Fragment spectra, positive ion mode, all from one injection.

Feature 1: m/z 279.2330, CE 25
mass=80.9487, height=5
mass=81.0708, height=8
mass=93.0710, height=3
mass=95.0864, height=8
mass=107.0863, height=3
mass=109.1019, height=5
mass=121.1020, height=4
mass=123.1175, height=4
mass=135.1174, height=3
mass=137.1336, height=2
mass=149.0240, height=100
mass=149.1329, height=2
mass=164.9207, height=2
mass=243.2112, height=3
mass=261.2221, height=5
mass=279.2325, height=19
Composition C18H31O2+; not identified further. Some main peaks are unassigned, so the spectrum may be mixed. The spectrum may be mixed. Retention 470 s.

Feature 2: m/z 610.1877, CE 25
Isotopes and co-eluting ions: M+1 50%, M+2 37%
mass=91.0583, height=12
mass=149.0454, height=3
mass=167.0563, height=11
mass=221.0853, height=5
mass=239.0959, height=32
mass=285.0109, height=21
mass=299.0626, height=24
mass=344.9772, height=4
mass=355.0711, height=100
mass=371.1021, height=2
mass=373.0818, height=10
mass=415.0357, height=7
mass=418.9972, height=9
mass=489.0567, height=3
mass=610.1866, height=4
Reads as siloxane background ion. Estimated probability 0.95. Retention 472 s.

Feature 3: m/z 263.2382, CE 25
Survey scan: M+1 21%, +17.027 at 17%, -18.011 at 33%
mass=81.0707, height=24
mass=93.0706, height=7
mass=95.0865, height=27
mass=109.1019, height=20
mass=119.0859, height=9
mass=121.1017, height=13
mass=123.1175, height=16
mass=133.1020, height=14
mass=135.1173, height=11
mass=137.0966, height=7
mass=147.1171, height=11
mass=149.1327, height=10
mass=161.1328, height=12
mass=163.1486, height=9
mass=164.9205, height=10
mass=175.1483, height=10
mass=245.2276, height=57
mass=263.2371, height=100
Ranked ion formulas (unconfirmed): C18H31O+ (57% of fragment height). If C18H31O+: main product ions: 245.2276 C18H29+, 163.1486 C12H19+, 137.0966 C9H13O+, 135.1173 C10H15+, 133.1020 C10H13+, 123.1175 C9H15+, 119.0859 C9H11+, 109.1019 C8H13+, 95.0865 C7H11+, 93.0706 C7H9+, 81.0707 C6H9+. Neutral losses: H2O to 245.2276. Retention 472 s.

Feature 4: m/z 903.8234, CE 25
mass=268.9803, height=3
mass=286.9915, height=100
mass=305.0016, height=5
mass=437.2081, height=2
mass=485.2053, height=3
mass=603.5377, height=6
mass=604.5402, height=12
Composition C57H108NO6+; not identified further. What was isolated is the M+1 isotope of that ion. The spectrum may be mixed. Retention 473 s.

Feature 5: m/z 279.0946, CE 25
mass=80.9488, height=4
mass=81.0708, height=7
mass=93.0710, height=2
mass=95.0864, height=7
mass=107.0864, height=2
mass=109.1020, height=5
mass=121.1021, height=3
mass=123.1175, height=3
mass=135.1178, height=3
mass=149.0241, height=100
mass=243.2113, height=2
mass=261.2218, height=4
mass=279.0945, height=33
Ion formula probably C18H16OP+. The call may need more than this one scan. Some main peaks are unassigned, so the spectrum may be mixed. The spectrum may be mixed. Retention 473 s.

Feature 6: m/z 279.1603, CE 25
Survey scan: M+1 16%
mass=80.9489, height=3
mass=81.0709, height=7 "C6H9+"
mass=95.0865, height=8 "C7H11+"
mass=109.1020, height=4 "C8H13+"
mass=121.1019, height=3
mass=123.1176, height=4
mass=135.1175, height=2
mass=149.0241, height=100 "C8H5O3+"
mass=167.0353, height=2
mass=243.2111, height=2
mass=261.2222, height=5
Ion C16H23O4+, likely [M+H]+ of C16H22O4; structure open. Likely class: Benzene and substituted derivatives. Estimated probability 0.96. Retention 473 s.
Candidates for C16H22O4 [M+H]+, with the chance of each: Dibutyl phthalate, CCCCOC(=O)c1ccccc1C(=O)OCCCC (0.30) | Diisobutyl phthalate, CC(C)COC(=O)c1ccccc1C(=O)OCC(C)C (0.07) | MEHP, CCCCC(CC)COC(=O)c1ccccc1C(=O)O (0.05) | none of these (0.58)

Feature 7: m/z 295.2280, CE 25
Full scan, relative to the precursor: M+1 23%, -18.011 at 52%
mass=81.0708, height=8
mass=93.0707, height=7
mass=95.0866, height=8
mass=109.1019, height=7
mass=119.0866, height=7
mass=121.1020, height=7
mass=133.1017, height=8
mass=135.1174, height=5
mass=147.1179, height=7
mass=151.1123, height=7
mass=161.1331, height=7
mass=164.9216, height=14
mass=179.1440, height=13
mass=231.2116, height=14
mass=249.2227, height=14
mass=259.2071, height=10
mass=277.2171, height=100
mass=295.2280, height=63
Composition C18H31O3+; not identified further. Retention 473 s.

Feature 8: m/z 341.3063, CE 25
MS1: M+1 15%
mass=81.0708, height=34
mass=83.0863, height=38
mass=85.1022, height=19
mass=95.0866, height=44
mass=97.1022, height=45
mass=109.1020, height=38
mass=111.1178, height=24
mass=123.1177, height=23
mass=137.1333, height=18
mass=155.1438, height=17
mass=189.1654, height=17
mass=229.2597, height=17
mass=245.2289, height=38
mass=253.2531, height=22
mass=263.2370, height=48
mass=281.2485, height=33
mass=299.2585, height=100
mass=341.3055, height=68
Fragments with one fitting formula: 137.1333 C10H17+, 123.1177 C9H15+, 111.1178 C8H15+, 109.1020 C8H13+, 97.1022 C7H13+, 95.0866 C7H11+, 85.1022 C6H13+, 83.0863 C6H11+, 81.0708 C6H9+. Retention 473 s.

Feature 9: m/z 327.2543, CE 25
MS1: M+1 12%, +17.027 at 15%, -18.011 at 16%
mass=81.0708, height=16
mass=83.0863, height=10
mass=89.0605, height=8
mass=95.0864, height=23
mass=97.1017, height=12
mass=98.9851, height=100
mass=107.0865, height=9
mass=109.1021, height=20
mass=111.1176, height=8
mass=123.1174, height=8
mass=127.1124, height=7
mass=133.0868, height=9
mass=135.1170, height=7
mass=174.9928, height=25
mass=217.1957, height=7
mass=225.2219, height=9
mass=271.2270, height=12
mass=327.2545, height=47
Composition C19H35O4+; not identified further. A better scan would help confirm this. Retention 474 s.

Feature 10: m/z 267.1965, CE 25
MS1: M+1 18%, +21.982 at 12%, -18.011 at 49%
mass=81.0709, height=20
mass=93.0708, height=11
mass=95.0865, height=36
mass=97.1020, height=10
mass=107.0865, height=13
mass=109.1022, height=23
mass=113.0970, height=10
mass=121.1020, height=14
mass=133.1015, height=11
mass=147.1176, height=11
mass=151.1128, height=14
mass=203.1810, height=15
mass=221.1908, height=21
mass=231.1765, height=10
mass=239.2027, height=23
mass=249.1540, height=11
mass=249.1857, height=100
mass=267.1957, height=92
Neutral losses: H2O to 249.1857, CO to 239.2027, CH2O2 to 221.1908, CH2O2 + H2O to 203.1810. Fragments with one fitting formula: 151.1128 C10H15O+, 147.1176 C11H15+, 113.0970 C7H13O+, 109.1022 C8H13+, 107.0865 C8H11+, 97.1020 C7H13+, 95.0865 C7H11+, 93.0708 C7H9+, 81.0709 C6H9+. Retention 475 s.

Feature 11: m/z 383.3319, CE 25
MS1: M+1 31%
mass=81.0708, height=3 "C6H9+"
mass=95.0863, height=2 "C7H11+"
mass=109.0427, height=1
mass=109.1020, height=1 "C8H13+"
mass=115.9407, height=1
mass=144.8718, height=1
mass=164.9214, height=1
mass=197.1920, height=1 "C13H25O+"
mass=227.1814, height=2 "C17H23+"
mass=247.2419, height=1
mass=365.3257, height=1
mass=383.3322, height=100 "precursor"
Ion formula probably C27H43O+. Estimated probability 0.87. Retention 476 s.
Candidates, with the chance of each: 3,5-cholestadien-7-one, CC(C)CCCC(C)C1CCC2C3C(=O)C=C4C=CCCC4(C)C3CCC12C as [M+H]+ (0.34) | 7-Oxocholesterol, CC(C)CCCC(C)C1CCC2C3C(=O)C=C4CC(O)CCC4(C)C3CCC12C as [M+H-H2O]+ (0.11) | CC(C)CCCC(C)C1CCC2C3C(C=O)=C4C=CCCC4(C)C3CCC12C as [M+H]+ (0.09) | none of these (0.46)

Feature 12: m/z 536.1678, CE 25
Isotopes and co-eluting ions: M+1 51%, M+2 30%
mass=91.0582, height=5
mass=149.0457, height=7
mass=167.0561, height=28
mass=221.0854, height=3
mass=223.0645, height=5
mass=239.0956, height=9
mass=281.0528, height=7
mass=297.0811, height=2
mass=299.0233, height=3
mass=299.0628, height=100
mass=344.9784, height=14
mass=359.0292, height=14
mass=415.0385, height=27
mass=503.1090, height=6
Reads as siloxane background ion. Estimated probability 0.95. Retention 477 s.

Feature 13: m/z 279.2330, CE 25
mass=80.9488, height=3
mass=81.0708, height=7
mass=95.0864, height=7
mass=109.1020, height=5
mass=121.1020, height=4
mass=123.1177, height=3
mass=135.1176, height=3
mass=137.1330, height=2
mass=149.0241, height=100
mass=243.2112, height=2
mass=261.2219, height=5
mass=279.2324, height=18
Composition C18H31O2+; not identified further. Some main peaks are unassigned, so the spectrum may be mixed. The spectrum may be mixed. Retention 477 s.

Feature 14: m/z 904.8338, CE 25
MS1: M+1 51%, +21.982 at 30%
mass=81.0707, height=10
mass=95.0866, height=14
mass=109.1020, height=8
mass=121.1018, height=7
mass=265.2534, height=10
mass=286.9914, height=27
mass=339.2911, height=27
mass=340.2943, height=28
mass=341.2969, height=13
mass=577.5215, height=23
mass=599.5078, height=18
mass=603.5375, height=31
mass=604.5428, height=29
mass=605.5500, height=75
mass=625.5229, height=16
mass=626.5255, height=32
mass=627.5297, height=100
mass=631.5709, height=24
Ion formula probably C57H110NO6+. A better scan would help confirm this. Retention 479 s.

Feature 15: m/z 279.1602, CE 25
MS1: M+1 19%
mass=80.9487, height=3
mass=81.0708, height=6 "C6H9+"
mass=95.0864, height=7 "C7H11+"
mass=107.0864, height=3
mass=109.1019, height=5 "C8H13+"
mass=121.1019, height=4
mass=123.1177, height=4
mass=135.1175, height=3
mass=137.1334, height=2
mass=149.0240, height=100 "C8H5O3+"
mass=243.2122, height=3
mass=261.2215, height=4
Ion C16H23O4+, likely [M+H]+ of C16H22O4; structure open. Likely class: Benzene and substituted derivatives. Estimated probability 0.96. Retention 480 s.
Candidates for C16H22O4 [M+H]+, with the chance of each: Dibutyl phthalate, CCCCOC(=O)c1ccccc1C(=O)OCCCC (0.30) | Diisobutyl phthalate, CC(C)COC(=O)c1ccccc1C(=O)OCC(C)C (0.07) | MEHP, CCCCC(CC)COC(=O)c1ccccc1C(=O)O (0.05) | none of these (0.58)

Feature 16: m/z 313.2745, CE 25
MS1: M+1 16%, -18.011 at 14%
mass=81.0708, height=23 "C6H9+"
mass=83.0863, height=20 "C6H11+"
mass=85.1019, height=11 "C6H13+"
mass=90.9774, height=13
mass=95.0864, height=29 "C7H11+"
mass=97.1019, height=21 "C7H13+"
mass=109.1017, height=25 "C8H13+"
mass=111.1175, height=12 "C8H15+"
mass=121.1016, height=10
mass=123.1178, height=16 "C9H15+"
mass=137.1329, height=11 "C10H17+"
mass=141.1277, height=11 "C9H17O+"
mass=217.1953, height=16
mass=235.2060, height=11
mass=271.2272, height=62
mass=277.2164, height=25
mass=295.2275, height=24
mass=313.2745, height=100 "precursor"
Composition C19H37O3+; not identified further. Estimated probability 0.99. Retention 482 s.

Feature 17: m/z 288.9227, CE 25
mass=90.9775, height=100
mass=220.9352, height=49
Reads as inorganic or metal-containing ion. A better scan would help confirm this. Estimated probability 0.78. Retention 482 s.

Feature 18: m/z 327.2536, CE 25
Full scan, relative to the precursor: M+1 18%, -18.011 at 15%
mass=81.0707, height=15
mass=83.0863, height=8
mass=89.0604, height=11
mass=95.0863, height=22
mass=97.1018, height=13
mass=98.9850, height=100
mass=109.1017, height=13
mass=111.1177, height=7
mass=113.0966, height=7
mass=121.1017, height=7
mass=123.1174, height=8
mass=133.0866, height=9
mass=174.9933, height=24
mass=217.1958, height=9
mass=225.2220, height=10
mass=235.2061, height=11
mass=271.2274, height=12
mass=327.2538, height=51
Composition C19H35O4+; not identified further. A better scan would help confirm this. Retention 482 s.

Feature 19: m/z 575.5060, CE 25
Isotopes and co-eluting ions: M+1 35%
mass=79.0549, height=3 "C6H7+"
mass=81.0708, height=19 "C6H9+"
mass=83.0864, height=8 "C6H11+"
mass=85.1021, height=6 "C6H13+"
mass=93.0707, height=3 "C7H9+"
mass=95.0865, height=22 "C7H11+"
mass=97.1020, height=7 "C7H13+"
mass=107.0861, height=3 "C8H11+"
mass=109.1020, height=15 "C8H13+"
mass=121.1018, height=4
mass=123.1178, height=10 "C9H15+"
mass=133.1019, height=3 "C10H13+"
mass=135.1173, height=3 "C10H15+"
mass=137.1334, height=5 "C10H17+"
mass=161.1334, height=2 "C12H17+"
mass=239.2372, height=8
mass=263.2367, height=6
mass=575.5058, height=100 "precursor"
Ion formula probably C37H67O4+. The call may need more than this one scan. Estimated probability 0.80. Retention 483 s.

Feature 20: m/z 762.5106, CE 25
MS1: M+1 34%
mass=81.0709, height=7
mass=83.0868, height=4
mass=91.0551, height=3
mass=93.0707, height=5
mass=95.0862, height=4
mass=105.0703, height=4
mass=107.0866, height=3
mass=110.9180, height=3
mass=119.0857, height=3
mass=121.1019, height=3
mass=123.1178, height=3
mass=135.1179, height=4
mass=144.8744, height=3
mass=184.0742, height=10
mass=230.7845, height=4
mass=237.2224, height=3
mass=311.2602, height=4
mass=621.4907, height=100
Composition C43H73NO8P+; not identified further. Retention 484 s.

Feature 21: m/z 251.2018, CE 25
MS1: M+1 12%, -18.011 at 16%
mass=81.0708, height=27 "C6H9+"
mass=93.0709, height=15 "C7H9+"
mass=95.0864, height=31 "C7H11+"
mass=98.9852, height=100
mass=107.0863, height=12 "C8H11+"
mass=109.1022, height=24 "C8H13+"
mass=121.1022, height=24
mass=123.0809, height=10 "C8H11O+"
mass=123.1175, height=13 "C9H15+"
mass=133.1022, height=16 "C10H13+"
mass=135.1181, height=18 "C10H15+"
mass=149.0970, height=13 "C10H13O+"
mass=149.1337, height=13 "C11H17+"
mass=169.1596, height=11 "C11H21O+ loss of C5H6O"
mass=215.1809, height=22 "C16H23+ loss of 2 H2O"
mass=233.1918, height=28 "C16H25O+ loss of H2O"
mass=241.9883, height=19
mass=251.2021, height=88 "precursor"
Composition C16H27O2+; not identified further. Estimated probability 1.00. Retention 484 s.

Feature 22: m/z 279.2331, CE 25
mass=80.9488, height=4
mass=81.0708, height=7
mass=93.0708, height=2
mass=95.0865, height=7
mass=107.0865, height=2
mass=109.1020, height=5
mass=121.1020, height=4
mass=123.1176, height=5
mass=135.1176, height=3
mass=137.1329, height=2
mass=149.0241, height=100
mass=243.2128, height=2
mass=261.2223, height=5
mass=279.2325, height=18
Composition C18H31O2+; not identified further. Some main peaks are unassigned, so the spectrum may be mixed. The spectrum may be mixed. Retention 484 s.

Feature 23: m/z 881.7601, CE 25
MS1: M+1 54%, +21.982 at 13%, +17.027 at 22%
mass=83.0869, height=1 "C6H11+"
mass=95.0864, height=1 "C7H11+"
mass=97.9701, height=3
mass=109.1020, height=1 "C8H13+"
mass=184.0742, height=3 "C9H12O4+•"
mass=283.0198, height=10
mass=286.9923, height=2
mass=313.2750, height=1
mass=575.5051, height=1 "C35H68NaO4+"
mass=576.5103, height=4
mass=577.5218, height=7
mass=579.5358, height=2 "C35H72NaO4+"
mass=580.5414, height=1
mass=599.5040, height=10 "C37H68NaO4+"
mass=603.5397, height=4 "C39H71O4+"
mass=621.4911, height=2
mass=625.5206, height=6 "C39H70NaO4+"
mass=881.7590, height=100 "precursor"
Ion formula probably C55H102NaO6+. Retention 485 s.

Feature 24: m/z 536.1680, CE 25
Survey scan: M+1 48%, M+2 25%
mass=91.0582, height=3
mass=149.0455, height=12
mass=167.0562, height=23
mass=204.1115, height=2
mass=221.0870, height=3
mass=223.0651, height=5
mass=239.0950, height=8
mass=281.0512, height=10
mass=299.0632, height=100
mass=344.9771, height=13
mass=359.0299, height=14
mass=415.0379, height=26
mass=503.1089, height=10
Reads as siloxane background ion. Estimated probability 0.95. Retention 485 s.

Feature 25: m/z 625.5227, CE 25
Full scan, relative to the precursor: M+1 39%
mass=79.0549, height=13 "C6H7+"
mass=81.0709, height=22 "C6H9+"
mass=83.0864, height=17 "C6H11+"
mass=91.0550, height=14 "C7H7+"
mass=93.0707, height=14 "C7H9+"
mass=95.0865, height=30 "C7H11+"
mass=97.1016, height=8 "C7H13+"
mass=105.0706, height=13 "C8H9+"
mass=107.0865, height=11 "C8H11+"
mass=109.1022, height=15 "C8H13+"
mass=119.0863, height=16 "C9H11+"
mass=121.1021, height=11
mass=131.0859, height=7 "C10H11+"
mass=133.1018, height=8 "C10H13+"
mass=135.1176, height=12 "C10H15+"
mass=203.1806, height=14 "C15H23+"
mass=339.2905, height=100
mass=625.5229, height=89 "precursor"
Composition C41H69O4+; not identified further. Likely class: Glycerolipids. Estimated probability 0.98. Retention 486 s.

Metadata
Species: Mus musculus
Instrument: Thermo Q Exactive Plus Orbitrap
Treatment: high-fat diet
Material: liver
Method: positive mode, reversed phase C18
Genotype: LBP overexpression knock-in (LBP KI/KI)
Time: 16 weeks
Sample: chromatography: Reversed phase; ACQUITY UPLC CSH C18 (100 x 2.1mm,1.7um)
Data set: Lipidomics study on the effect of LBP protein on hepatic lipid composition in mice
